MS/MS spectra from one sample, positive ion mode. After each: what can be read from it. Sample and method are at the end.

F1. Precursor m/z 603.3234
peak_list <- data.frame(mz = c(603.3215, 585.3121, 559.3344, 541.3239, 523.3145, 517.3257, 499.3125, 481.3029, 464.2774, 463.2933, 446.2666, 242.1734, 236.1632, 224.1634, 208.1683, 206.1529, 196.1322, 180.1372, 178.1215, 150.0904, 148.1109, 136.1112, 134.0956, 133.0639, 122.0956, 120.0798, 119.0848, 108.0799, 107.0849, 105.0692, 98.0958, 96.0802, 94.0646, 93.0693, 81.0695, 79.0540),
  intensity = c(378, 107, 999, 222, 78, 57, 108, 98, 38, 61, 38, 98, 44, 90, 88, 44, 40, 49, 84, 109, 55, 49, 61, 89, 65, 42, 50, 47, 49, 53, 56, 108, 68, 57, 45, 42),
  annotation = c("precursor", "C32H45N2O8+ (loss of H2O)", "C31H47N2O7+ (loss of CO2)", "C31H45N2O6+ (loss of CH2O3)", "C31H43N2O5+ (loss of CH4O4)", NA, "C29H43N2O5+", "C29H41N2O4+", NA, "C29H39N2O3+", NA, "C13H24NO3+", "C14H22NO2+", "C13H22NO2+", "C13H22NO+", "C13H20NO+", NA, "C11H18NO+", "C11H16NO+", "C9H12NO+", "C10H14N+", "C9H14N+", "C9H12N+", "C9H9O+", "C8H12N+", "C8H10N+", "C9H11+", "C7H10N+", "C8H11+", "C8H9+", "C6H12N+", "C6H10N+", "C6H8N+", "C7H9+", "C6H9+", "C6H7+"))
ID: Ion formula probably C32H47N2O9+. Estimated probability 0.59. Retention 5.0 min.

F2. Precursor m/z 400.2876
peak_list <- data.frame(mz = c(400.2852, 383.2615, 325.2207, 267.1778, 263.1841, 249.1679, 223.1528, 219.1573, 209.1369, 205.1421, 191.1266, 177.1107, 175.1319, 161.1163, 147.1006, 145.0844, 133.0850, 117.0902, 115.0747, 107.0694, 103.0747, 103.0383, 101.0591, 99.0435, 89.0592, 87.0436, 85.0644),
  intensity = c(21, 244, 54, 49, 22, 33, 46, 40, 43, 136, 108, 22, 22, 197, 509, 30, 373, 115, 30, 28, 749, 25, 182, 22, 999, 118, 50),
  annotation = c("precursor", "C18H39O8+ (loss of NH3)", "C15H33O7+ (loss of C3H9NO)", "C12H27O6+", NA, NA, "C10H23O5+", NA, "C9H21O5+", "C10H21O4+", "C9H19O4+", NA, NA, "C8H17O3+", "C7H15O3+", NA, "C6H13O3+", "C6H13O2+", NA, NA, "C5H11O2+", NA, "C5H9O2+", NA, "C4H9O2+", "C4H7O2+", "C5H9O+"))
ID: C18H42NO8+; most likely C18H38O8 as [M+NH4]+. No structure assigned. Likely class: Organooxygen compounds. Estimated probability 0.85. Retention 5.0 min.

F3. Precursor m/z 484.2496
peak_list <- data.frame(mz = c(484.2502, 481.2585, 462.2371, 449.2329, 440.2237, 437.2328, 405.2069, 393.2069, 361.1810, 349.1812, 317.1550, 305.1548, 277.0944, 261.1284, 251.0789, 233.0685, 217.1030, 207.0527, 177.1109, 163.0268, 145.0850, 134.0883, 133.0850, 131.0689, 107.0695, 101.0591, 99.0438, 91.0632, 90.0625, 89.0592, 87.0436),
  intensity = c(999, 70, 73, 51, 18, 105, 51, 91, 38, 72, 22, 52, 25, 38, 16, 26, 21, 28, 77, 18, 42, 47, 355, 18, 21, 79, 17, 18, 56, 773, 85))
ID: Fragments with one fitting formula: 145.0850 C7H13O3+, 133.0850 C6H13O3+, 101.0591 C5H9O2+, 89.0592 C4H9O2+, 87.0436 C4H7O2+. Retention 5.0 min.

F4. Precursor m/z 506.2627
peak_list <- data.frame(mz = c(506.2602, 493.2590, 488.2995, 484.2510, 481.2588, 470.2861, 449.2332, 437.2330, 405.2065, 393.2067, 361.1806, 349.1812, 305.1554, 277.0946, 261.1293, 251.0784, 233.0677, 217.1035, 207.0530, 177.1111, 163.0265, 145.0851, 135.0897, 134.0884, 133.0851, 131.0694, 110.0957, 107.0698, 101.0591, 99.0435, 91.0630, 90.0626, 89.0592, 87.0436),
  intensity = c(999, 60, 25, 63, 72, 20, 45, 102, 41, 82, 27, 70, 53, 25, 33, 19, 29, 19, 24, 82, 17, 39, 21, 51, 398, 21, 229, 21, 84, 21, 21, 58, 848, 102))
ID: Fragments with one fitting formula: 133.0851 C6H13O3+, 110.0957 C7H12N+, 101.0591 C5H9O2+, 89.0592 C4H9O2+, 87.0436 C4H7O2+. Retention 5.1 min.

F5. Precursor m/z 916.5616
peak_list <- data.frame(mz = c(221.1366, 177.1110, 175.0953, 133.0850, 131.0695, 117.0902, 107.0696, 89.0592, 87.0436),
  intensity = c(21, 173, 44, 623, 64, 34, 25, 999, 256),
  annotation = c(NA, "C8H17O4+ from *CCOCCOCCOCCO", "C8H15O4+", "C6H13O3+ from *CCOCCOCCO", "C6H11O3+", NA, NA, "C4H9O2+ from *CCOCCO", "C4H7O2+"))
ID: Likely OCCOCCOCCOCCOCCOCCOCCOCCOCCOCCOCCOCCOCCOCCOCCOCCOCCOCCOCCOCCO (C40H82O21, [M+NH4]+). Likely class: Organooxygen compounds. Estimated probability 0.77. Retention 5.2 min.
Possible structures for C40H82O21 [M+NH4]+ (probability): 0.77 OCCOCCOCCOCCOCCOCCOCCOCCOCCOCCOCCOCCOCCOCCOCCOCCOCCOCCOCCOCCO; 0.23 other

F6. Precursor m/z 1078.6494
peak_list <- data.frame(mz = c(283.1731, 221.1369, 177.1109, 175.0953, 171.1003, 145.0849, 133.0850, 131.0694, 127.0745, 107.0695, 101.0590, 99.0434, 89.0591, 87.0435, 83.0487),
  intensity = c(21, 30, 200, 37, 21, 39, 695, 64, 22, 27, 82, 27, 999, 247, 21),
  annotation = c(NA, NA, "C8H17O4+", NA, NA, NA, "C6H13O3+", "C6H11O3+", NA, NA, "C5H9O2+", NA, "C4H9O2+", "C4H7O2+", NA))
ID: Ion formula probably C47H100NO25+. Estimated probability 0.61. Retention 5.2 min.
Possible structures for C47H96O25 [M+NH4]+ (probability): 0.07 OCCOCCOCCOCCOCCOCCOCCOCCOCCOCCOCCOCCOCCOCCOCCOCCOCCOCCOCCOCCOCCOCCOCC(O)CO (in silico); 0.05 COC(O)COCCOCCOCCOCCOCCOCCOCCOCCOCCOCCOCCOCCOCCOCCOCCOCCOCCOCCOCCOCCOCCOCCO; 0.88 other

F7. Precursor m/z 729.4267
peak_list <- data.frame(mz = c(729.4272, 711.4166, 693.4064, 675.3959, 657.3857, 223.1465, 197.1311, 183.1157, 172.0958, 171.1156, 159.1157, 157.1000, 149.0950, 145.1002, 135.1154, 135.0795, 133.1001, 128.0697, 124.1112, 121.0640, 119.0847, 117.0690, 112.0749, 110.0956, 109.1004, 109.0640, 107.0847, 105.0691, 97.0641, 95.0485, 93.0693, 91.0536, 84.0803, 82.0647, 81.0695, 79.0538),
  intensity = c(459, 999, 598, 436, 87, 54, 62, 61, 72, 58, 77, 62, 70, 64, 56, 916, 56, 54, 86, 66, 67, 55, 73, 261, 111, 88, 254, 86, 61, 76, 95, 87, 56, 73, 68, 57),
  annotation = c("precursor", "C40H59N2O9+ (loss of H2O)", "C40H57N2O8+ (loss of 2 H2O)", "C40H55N2O7+ (loss of 3 H2O)", "C40H53N2O6+ (loss of H8O4)", "C17H19+", "C15H17+", "C14H15+", "C8H14NO3+", "C13H15+", "C12H15+", "C12H13+", "C10H13O+", "C11H13+", "C10H15+", "C9H11O+", "C10H13+", "C6H10NO2+", "C8H14N+", "C8H9O+", "C9H11+", "C9H9+", "C6H10NO+", "C7H12N+", "C8H13+", "C7H9O+", "C8H11+", "C8H9+", "C6H9O+", "C6H7O+", "C7H9+", "C7H7+", "C5H10N+", "C5H8N+", "C6H9+", "C6H7+"))
ID: C40H61N2O10+; most likely C40H60N2O10 as [M+H]+. No structure assigned. Estimated probability 0.76. Retention 5.3 min.

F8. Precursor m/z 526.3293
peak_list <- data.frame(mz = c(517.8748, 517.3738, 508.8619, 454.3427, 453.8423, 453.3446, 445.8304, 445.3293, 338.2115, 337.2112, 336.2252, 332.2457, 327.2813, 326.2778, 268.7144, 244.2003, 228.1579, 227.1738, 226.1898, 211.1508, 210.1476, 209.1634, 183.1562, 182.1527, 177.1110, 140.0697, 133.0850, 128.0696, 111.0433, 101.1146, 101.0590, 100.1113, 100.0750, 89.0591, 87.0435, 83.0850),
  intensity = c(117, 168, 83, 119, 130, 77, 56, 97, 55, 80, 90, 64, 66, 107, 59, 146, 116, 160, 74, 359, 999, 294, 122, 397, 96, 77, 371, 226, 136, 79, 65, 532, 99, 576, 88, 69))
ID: Fragments with one fitting formula: 140.0697 C7H10NO2+, 133.0850 C6H13O3+, 128.0696 C6H10NO2+, 111.0433 C6H7O2+, 101.0590 C5H9O2+, 100.1113 C6H14N+, 100.0750 C5H10NO+, 89.0591 C4H9O2+, 87.0435 C4H7O2+, 83.0850 C6H11+. Retention 5.3 min.

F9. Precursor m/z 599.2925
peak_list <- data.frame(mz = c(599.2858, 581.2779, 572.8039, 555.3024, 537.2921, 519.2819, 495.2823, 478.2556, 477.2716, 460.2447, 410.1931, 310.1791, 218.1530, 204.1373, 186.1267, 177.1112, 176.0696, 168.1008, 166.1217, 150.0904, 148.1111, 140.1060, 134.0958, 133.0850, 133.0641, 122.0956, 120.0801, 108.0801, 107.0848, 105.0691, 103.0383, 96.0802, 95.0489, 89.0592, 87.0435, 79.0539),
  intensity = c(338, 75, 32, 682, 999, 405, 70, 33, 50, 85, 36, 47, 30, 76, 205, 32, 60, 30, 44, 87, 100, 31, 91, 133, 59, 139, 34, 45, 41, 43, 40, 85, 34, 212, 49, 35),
  annotation = c("precursor", NA, NA, "C31H43N2O7+ (loss of CO2)", "C31H41N2O6+ (loss of CH2O3)", "C31H39N2O5+ (loss of CH4O4)", "C29H39N2O5+", NA, "C29H37N2O4+", "C29H34NO4+", NA, "C20H24NO2+", NA, "C13H18NO+", "C13H16N+", NA, "C10H10NO2+", NA, "C10H16NO+", "C9H12NO+", "C10H14N+", NA, "C9H12N+", NA, "C9H9O+", "C8H12N+", NA, "C7H10N+", "C8H11+", "C8H9+", NA, "C6H10N+", NA, NA, "C4H7O2+", NA))
ID: C32H43N2O9+; most likely C32H42N2O9 as [M+H]+. No structure assigned. Estimated probability 0.77. Retention 5.3 min.

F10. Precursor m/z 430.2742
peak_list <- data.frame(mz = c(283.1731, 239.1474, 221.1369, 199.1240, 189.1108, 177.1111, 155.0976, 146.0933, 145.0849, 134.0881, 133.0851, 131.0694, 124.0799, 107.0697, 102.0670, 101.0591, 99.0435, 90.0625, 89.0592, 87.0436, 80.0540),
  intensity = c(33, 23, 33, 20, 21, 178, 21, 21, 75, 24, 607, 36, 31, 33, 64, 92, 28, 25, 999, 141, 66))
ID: Fragments with one fitting formula: 145.0849 C7H13O3+, 133.0851 C6H13O3+, 101.0591 C5H9O2+, 89.0592 C4H9O2+, 87.0436 C4H7O2+. Retention 5.5 min.

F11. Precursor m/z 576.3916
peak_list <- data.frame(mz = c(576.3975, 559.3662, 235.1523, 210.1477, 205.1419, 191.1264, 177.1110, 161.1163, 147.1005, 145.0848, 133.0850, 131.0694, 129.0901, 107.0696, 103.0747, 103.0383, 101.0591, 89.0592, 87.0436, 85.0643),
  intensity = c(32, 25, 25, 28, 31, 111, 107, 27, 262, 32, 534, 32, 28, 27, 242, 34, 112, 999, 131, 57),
  annotation = c("precursor", NA, NA, NA, NA, "C9H19O4+", "C8H17O4+", NA, "C7H15O3+", NA, "C6H13O3+", NA, NA, NA, "C5H11O2+", NA, "C5H9O2+", "C4H9O2+", "C4H7O2+", "C5H9O+"))
ID: C26H58NO12+; most likely C26H54O12 as [M+NH4]+. No structure assigned. Likely class: Organooxygen compounds. This scan alone may not settle the call. Estimated probability 0.91. Retention 5.5 min.
Possible structures for C26H54O12 [M+NH4]+ (probability): 0.14 COCCOCCOCCOCCOCCOCCOCCOCCOCCOCCOCCOC(C)C; 0.07 CCCCOCCOCCOCCOCCOCCOCCOCCOCCOCCOCCOCCO; 0.79 other

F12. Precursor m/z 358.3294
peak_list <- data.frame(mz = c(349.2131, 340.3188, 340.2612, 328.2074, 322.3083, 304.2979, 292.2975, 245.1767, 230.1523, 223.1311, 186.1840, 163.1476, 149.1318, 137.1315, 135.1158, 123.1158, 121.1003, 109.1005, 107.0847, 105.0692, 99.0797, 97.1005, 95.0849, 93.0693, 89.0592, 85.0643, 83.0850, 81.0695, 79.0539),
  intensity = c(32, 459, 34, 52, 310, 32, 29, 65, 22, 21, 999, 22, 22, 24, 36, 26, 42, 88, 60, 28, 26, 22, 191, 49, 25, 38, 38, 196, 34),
  annotation = c(NA, "C21H42NO2+ (loss of H2O)", NA, NA, "C21H40NO+ (loss of 2 H2O)", NA, NA, NA, NA, NA, "C11H24NO+", NA, NA, NA, NA, NA, "C9H13+", "C8H13+", "C8H11+", NA, NA, NA, "C7H11+", "C7H9+", NA, NA, NA, "C6H9+", NA))
ID: C21H44NO3+; most likely C21H43NO3 as [M+H]+. No structure assigned. Estimated probability 0.83. Retention 5.5 min.

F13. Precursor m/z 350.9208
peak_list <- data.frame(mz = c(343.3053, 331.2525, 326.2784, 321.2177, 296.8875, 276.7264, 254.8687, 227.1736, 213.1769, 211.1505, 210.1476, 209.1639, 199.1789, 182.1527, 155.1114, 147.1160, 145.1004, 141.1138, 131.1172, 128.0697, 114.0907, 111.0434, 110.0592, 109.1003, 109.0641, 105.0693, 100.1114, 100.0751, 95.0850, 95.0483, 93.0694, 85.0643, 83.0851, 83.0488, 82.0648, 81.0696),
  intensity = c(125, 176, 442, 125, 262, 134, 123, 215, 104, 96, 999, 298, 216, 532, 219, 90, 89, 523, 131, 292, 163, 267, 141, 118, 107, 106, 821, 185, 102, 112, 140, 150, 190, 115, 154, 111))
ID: Fragments with one fitting formula: 147.1160 C11H15+, 145.1004 C11H13+, 131.1172 C6H15N2O+, 128.0697 C6H10NO2+, 114.0907 C6H12NO+, 111.0434 C6H7O2+, 110.0592 C6H8NO+, 109.1003 C8H13+, 109.0641 C7H9O+, 105.0693 C8H9+, 100.1114 C6H14N+, 100.0751 C5H10NO+, 95.0850 C7H11+, 95.0483 C6H7O+, 93.0694 C7H9+, 85.0643 C5H9O+, 83.0851 C6H11+, 83.0488 C5H7O+, 82.0648 C5H8N+, 81.0696 C6H9+. Retention 5.6 min.

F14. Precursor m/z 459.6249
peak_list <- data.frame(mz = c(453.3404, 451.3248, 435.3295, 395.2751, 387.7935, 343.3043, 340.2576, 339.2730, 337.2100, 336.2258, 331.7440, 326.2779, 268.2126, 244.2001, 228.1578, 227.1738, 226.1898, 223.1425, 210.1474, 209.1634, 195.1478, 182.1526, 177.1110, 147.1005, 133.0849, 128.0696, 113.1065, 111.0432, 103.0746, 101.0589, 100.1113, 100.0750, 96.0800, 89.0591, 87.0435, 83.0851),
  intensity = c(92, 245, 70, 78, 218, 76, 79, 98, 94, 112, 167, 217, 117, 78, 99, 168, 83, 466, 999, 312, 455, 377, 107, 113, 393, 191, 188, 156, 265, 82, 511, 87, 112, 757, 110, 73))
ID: Fragments with one fitting formula: 147.1005 C7H15O3+, 133.0849 C6H13O3+, 128.0696 C6H10NO2+, 113.1065 C6H13N2+, 111.0432 C6H7O2+, 103.0746 C5H11O2+, 101.0589 C5H9O2+, 100.1113 C6H14N+, 100.0750 C5H10NO+, 96.0800 C6H10N+, 89.0591 C4H9O2+, 87.0435 C4H7O2+, 83.0851 C6H11+. Retention 5.6 min.

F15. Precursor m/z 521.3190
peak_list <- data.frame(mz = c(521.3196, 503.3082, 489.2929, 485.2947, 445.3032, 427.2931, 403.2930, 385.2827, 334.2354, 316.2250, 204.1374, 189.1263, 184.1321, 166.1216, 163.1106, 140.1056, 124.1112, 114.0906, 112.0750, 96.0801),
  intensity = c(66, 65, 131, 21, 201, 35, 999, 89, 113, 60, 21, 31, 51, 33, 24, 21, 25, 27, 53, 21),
  annotation = c("precursor", "C28H43N2O6+ (loss of H2O)", "C27H41N2O6+ (loss of CH4O)", NA, "C26H41N2O4+ (loss of C2H4O3)", NA, "C24H39N2O3+", "C24H37N2O2+", "C20H32NO3+", "C20H30NO2+", NA, NA, "C10H18NO2+", NA, NA, NA, NA, NA, "C6H10NO+", NA))
ID: C28H45N2O7+; most likely C28H44N2O7 as [M+H]+. No structure assigned. Estimated probability 0.81. Retention 5.7 min.

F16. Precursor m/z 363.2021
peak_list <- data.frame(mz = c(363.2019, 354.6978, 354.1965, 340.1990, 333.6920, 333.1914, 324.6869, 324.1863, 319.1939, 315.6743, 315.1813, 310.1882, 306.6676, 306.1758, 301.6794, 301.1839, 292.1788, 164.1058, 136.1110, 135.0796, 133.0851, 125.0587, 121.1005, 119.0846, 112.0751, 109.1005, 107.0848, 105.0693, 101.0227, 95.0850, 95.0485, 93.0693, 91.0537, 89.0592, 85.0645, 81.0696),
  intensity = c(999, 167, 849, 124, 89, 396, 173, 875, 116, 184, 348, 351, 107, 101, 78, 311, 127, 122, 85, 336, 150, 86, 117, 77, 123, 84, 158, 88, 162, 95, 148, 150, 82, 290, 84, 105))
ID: Neutral losses: CH2O to 333.1914. Fragments with one fitting formula: 164.1058 C10H14NO+, 136.1110 C9H14N+, 135.0796 C9H11O+, 133.0851 C6H13O3+, 125.0587 C7H9O2+, 121.1005 C9H13+, 119.0846 C9H11+, 112.0751 C6H10NO+, 109.1005 C8H13+, 107.0848 C8H11+, 105.0693 C8H9+, 101.0227 C4H5O3+, 95.0850 C7H11+, 95.0485 C6H7O+, 93.0693 C7H9+, 91.0537 C7H7+, 89.0592 C4H9O2+, 85.0645 C5H9O+, 81.0696 C6H9+. Retention 5.8 min.

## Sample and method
Source given for the study: environmental samples
Instrument: Q Exactive
Sample metadata: setting: BEAST 2018 mesocosm experiment; time: time point A; bloom: 2; material: sea spray aerosol
Title: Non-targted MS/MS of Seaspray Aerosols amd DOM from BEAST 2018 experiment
